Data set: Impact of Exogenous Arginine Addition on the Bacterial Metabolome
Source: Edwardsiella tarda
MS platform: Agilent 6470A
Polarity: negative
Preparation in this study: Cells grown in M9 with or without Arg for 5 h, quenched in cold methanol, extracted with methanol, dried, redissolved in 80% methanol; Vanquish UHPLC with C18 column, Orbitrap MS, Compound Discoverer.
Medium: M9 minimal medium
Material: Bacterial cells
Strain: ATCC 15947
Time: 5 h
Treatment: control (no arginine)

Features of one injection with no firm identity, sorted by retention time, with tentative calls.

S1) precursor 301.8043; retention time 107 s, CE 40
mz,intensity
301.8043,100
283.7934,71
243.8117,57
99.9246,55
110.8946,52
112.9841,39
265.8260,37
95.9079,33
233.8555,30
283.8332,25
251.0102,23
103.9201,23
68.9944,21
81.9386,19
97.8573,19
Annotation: Likely inorganic or metal-containing ion. The spectrum may be mixed.

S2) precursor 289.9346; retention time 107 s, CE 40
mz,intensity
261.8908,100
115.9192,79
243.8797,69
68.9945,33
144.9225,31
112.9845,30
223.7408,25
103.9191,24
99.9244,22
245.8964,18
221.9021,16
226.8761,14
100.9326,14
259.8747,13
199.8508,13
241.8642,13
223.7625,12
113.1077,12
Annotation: Likely inorganic or metal-containing ion. The spectrum may be mixed.

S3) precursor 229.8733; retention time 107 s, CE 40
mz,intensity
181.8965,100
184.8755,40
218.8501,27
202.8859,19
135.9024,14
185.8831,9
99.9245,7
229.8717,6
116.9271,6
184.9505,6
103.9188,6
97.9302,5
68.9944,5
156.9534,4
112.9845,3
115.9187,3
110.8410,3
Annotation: Likely inorganic or metal-containing ion.

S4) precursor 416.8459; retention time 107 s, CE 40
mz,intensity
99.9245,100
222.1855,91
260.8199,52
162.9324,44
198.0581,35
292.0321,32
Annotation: Likely inorganic or metal-containing ion. A better scan would help confirm this.

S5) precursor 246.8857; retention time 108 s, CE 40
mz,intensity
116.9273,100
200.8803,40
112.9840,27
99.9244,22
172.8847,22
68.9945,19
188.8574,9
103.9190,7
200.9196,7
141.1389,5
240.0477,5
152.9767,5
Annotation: Likely inorganic or metal-containing ion.

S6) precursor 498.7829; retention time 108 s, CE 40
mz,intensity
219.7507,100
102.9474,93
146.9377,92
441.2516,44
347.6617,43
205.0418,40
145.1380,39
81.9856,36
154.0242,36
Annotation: Likely inorganic or metal-containing ion.

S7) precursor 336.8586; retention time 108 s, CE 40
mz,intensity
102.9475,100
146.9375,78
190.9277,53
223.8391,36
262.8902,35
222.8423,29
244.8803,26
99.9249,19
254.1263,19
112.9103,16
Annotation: Likely inorganic or metal-containing ion.

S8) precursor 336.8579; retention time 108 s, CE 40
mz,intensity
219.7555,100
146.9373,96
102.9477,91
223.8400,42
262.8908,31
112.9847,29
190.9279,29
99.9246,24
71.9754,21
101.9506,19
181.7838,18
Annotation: Likely inorganic or metal-containing ion.

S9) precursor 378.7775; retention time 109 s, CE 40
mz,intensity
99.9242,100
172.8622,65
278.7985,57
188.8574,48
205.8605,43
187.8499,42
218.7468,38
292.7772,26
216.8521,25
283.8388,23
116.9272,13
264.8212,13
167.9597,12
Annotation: Likely inorganic or metal-containing ion.

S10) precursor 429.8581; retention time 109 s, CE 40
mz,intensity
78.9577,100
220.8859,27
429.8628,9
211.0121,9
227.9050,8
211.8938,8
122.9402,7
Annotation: Likely inorganic or metal-containing ion. The spectrum may be mixed.

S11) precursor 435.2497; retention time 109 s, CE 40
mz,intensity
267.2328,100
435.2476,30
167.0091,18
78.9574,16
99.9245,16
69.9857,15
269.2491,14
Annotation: Probably LPA 18:1, C21H41O7P, as [M-H]-. A better scan would help confirm this.
Annotated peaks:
m/z 435.2476 C21H40O7P- precursor
m/z 267.2328 C17H31O2-

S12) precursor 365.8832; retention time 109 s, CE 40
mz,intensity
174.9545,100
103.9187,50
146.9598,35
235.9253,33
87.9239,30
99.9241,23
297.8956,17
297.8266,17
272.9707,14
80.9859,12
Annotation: Likely inorganic or metal-containing ion.

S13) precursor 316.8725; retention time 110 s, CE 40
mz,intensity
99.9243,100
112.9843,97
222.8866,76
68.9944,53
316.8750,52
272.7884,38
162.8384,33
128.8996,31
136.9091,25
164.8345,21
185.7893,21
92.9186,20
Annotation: Likely inorganic or metal-containing ion.

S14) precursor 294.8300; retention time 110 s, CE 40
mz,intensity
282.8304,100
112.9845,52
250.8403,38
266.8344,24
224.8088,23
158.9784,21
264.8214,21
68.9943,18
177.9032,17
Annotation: Likely inorganic or metal-containing ion. The spectrum may be mixed.

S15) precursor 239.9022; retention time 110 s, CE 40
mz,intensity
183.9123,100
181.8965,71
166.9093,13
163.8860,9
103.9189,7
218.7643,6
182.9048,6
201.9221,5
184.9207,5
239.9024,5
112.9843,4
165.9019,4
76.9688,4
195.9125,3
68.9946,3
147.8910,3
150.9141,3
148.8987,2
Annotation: Likely inorganic or metal-containing ion.

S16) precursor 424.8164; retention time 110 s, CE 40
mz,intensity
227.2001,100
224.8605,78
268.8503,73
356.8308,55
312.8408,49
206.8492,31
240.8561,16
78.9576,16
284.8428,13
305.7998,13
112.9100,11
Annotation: Likely inorganic or metal-containing ion.

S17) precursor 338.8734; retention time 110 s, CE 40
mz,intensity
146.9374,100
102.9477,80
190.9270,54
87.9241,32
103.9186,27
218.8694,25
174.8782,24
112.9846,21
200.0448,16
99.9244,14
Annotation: Likely inorganic or metal-containing ion. The spectrum may be mixed.

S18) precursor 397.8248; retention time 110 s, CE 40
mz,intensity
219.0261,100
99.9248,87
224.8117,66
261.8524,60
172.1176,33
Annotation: Likely inorganic or metal-containing ion.

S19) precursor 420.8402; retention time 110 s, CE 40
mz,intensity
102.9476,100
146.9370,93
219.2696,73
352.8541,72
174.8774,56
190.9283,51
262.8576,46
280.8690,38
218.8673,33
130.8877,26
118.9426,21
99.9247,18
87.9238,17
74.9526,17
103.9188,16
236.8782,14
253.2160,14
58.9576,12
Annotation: Likely inorganic or metal-containing ion.

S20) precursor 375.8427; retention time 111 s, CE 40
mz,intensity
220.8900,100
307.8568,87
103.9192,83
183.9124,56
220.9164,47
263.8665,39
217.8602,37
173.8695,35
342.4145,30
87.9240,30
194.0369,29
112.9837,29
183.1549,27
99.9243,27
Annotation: Likely inorganic or metal-containing ion.

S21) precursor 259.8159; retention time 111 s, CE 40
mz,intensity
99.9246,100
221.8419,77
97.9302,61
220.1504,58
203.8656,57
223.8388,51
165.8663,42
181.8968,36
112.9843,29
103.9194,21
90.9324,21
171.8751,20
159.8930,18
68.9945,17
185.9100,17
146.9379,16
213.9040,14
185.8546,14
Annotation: Likely inorganic or metal-containing ion. The spectrum may be mixed.

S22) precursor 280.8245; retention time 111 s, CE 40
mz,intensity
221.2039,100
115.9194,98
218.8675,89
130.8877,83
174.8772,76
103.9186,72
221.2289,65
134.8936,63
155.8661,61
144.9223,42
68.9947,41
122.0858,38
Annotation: Likely inorganic or metal-containing ion. The spectrum may be mixed.

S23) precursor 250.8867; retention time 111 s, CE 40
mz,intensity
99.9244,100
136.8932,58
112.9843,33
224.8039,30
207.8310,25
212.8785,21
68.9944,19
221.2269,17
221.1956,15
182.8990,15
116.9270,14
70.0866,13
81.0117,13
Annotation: Likely inorganic or metal-containing ion. The spectrum may be mixed.

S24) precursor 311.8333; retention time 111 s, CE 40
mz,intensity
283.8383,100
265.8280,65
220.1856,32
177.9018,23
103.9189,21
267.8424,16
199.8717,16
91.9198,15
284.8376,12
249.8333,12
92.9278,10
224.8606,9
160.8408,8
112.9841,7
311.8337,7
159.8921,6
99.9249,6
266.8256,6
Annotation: Likely inorganic or metal-containing ion.

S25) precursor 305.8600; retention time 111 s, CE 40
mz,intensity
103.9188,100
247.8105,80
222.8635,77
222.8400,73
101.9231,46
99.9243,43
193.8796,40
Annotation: Likely inorganic or metal-containing ion.
